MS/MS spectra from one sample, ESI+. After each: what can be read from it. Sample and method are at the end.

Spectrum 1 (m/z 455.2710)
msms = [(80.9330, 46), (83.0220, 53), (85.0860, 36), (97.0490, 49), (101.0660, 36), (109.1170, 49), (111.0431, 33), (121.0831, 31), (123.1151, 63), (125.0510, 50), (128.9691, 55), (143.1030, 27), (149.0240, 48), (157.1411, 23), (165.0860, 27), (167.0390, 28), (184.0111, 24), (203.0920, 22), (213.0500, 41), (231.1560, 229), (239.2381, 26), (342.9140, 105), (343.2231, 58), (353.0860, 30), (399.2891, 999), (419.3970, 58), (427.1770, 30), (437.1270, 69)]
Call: Tentative composition C28H40O3P+. This ion alone may not settle the call. It comes off at 17.9 min.

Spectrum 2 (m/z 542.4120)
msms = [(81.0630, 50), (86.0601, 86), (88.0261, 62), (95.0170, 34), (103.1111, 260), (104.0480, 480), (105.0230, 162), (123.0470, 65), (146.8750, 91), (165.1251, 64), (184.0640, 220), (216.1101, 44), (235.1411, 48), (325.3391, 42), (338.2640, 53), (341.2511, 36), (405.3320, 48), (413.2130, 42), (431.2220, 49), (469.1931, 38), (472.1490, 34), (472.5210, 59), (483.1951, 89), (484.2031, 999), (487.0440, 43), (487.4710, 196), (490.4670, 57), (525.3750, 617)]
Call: Formula: undetermined. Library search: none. It comes off at 17.8 min.

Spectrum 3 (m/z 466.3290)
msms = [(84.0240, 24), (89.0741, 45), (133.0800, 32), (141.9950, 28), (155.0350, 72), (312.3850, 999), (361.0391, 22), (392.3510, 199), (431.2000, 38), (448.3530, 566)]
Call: Ion formula C23H49NO6P+; adduct and structure open. This scan alone may not settle the call. Much of the strong signal is not assigned to this ion. It comes off at 18.0 min.

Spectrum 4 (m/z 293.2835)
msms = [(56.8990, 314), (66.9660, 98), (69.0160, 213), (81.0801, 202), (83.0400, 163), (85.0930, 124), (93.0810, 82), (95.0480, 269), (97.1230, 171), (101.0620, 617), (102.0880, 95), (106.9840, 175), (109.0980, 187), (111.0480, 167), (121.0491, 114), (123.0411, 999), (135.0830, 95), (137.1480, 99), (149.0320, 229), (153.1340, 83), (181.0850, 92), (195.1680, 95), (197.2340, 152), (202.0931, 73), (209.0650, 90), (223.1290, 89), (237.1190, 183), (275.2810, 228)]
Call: Formula: undetermined. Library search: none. It comes off at 17.9 min.

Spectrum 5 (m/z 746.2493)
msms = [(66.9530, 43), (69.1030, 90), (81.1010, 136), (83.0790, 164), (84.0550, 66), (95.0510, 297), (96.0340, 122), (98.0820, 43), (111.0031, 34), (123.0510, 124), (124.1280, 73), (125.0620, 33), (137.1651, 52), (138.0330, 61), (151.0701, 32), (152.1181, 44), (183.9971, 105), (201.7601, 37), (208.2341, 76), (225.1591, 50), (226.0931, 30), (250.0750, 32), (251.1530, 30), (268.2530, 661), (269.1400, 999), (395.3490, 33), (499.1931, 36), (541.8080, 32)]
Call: Tentative composition C32H44NO19+. Much of the strong signal is not assigned to this ion. It comes off at 17.9 min.

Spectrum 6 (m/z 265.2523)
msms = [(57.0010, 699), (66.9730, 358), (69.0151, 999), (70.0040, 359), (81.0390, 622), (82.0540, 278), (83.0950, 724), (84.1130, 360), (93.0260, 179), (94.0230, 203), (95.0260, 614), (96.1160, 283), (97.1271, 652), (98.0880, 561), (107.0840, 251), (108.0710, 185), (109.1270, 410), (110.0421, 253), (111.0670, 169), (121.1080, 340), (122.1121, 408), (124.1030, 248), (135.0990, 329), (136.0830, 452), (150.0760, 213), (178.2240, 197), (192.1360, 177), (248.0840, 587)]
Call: Ion formula C18H33O+; adduct and structure open. This scan alone may not settle the call. Much of the strong signal is not assigned to this ion. It comes off at 17.9 min.

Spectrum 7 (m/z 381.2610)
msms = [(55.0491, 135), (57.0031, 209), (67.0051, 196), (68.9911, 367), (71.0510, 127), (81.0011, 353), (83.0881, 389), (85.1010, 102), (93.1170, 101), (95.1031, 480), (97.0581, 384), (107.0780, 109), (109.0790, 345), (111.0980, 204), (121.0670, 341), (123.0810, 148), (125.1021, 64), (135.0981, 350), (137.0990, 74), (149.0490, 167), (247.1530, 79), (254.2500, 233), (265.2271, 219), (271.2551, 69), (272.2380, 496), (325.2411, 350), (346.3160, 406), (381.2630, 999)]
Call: Formula: undetermined. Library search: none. It comes off at 17.8 min.

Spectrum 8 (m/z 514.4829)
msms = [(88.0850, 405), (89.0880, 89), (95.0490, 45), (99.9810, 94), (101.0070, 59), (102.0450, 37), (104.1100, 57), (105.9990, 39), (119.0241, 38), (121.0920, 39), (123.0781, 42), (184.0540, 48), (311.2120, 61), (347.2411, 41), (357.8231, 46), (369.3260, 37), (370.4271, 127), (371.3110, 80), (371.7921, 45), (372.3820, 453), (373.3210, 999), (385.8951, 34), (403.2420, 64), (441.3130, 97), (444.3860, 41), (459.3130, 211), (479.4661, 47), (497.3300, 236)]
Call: Tentative composition C31H64NO4+. It comes off at 17.8 min.

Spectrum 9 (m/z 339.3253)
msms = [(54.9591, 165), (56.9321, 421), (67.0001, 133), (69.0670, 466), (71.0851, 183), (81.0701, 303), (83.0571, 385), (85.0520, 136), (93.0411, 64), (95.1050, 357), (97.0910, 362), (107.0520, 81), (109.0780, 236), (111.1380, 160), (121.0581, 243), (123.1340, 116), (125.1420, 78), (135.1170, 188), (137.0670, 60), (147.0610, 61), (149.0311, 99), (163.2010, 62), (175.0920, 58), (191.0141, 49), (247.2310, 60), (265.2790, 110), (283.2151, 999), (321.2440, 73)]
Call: Tentative composition C22H43O2+. This scan alone may not settle the call. Much of the strong signal is not assigned to this ion. It comes off at 18.0 min.

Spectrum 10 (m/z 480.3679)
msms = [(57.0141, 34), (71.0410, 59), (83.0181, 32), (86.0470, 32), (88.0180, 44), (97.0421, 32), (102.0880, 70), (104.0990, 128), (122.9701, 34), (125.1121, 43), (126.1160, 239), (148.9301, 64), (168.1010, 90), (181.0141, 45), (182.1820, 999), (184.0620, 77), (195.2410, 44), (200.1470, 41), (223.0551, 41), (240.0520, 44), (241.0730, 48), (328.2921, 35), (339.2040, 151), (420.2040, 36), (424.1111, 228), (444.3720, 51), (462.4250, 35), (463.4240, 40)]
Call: Tentative composition C28H50NO5+. This scan alone may not settle the call. It comes off at 17.9 min.

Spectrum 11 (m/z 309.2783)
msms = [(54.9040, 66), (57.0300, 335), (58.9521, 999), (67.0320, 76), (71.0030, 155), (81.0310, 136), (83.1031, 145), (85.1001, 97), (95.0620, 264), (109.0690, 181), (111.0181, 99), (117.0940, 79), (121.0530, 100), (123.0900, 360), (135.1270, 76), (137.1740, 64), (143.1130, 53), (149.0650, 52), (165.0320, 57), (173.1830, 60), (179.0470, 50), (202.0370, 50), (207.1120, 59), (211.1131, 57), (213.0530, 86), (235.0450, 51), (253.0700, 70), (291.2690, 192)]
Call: Tentative composition C20H37O2+. It comes off at 17.9 min.

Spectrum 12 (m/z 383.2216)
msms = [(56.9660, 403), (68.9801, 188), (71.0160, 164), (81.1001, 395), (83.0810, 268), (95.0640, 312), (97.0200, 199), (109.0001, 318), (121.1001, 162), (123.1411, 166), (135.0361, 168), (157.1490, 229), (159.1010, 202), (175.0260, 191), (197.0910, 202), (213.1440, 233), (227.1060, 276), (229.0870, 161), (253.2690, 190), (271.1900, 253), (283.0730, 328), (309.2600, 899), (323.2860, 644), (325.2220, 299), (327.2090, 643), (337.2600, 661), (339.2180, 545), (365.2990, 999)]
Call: Formula: undetermined. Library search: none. It comes off at 17.9 min.

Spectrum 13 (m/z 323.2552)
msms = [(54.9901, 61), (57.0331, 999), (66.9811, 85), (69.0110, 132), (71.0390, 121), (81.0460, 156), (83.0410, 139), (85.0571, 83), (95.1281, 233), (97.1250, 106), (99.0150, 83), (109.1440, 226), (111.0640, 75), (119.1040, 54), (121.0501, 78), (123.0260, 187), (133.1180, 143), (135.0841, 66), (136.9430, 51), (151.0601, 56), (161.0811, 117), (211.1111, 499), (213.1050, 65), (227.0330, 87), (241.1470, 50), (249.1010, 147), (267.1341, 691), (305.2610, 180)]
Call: Formula: undetermined. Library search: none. It comes off at 17.8 min.

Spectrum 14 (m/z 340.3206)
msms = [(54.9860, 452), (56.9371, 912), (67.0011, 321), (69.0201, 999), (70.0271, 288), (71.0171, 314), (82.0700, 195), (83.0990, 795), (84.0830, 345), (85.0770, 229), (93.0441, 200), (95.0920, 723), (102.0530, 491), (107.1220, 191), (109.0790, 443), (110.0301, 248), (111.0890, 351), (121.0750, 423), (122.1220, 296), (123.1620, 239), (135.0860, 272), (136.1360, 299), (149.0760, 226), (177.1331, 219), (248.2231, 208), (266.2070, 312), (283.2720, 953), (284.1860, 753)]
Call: Tentative composition C21H42NO2+. Much of the strong signal is not assigned to this ion. It comes off at 17.8 min.

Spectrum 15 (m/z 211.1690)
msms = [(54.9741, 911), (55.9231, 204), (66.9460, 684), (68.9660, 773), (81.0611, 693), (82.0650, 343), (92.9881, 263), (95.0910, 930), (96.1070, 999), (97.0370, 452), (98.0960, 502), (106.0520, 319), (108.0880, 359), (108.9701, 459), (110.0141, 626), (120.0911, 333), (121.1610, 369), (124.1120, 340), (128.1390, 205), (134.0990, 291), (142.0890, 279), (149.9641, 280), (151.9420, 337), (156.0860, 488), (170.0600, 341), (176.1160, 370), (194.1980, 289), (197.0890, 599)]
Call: Tentative composition C13H23O2+. This ion alone may not settle the call. Much of the strong signal is not assigned to this ion. It comes off at 17.8 min.

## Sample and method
Species: Homo sapiens
Mass spectrometer: Orbitrap Eclipse
Material: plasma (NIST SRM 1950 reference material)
Method: MS/MS in quadrupole linear ion trap
Project: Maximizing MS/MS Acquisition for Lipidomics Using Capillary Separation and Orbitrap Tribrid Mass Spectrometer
